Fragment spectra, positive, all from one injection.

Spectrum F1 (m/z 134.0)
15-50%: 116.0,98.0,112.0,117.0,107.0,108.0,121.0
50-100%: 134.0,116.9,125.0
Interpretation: Likely inorganic or metal-containing ion. RT = 1.6 min

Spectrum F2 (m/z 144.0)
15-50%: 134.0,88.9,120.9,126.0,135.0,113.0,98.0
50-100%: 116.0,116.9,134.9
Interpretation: Likely inorganic or metal-containing ion. RT = 1.6 min

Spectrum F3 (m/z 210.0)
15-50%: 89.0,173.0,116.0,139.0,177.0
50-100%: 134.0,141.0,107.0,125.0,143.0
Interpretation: Likely inorganic or metal-containing ion. RT = 1.6 min

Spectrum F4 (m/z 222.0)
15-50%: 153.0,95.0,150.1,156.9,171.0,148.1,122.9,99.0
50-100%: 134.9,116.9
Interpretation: Likely inorganic or metal-containing ion. RT = 1.6 min

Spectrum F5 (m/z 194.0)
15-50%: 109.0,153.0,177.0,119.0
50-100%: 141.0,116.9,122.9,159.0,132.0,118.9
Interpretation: Likely inorganic or metal-containing ion. RT = 1.7 min

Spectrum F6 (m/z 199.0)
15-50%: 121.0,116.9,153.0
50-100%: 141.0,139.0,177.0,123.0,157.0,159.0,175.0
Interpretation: Likely inorganic or metal-containing ion. RT = 1.7 min

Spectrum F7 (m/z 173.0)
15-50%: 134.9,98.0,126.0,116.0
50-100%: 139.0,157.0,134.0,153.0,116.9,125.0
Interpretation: Likely inorganic or metal-containing ion. RT = 1.7 min

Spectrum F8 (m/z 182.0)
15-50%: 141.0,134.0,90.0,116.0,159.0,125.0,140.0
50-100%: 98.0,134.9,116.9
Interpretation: Likely inorganic or metal-containing ion. RT = 1.7 min
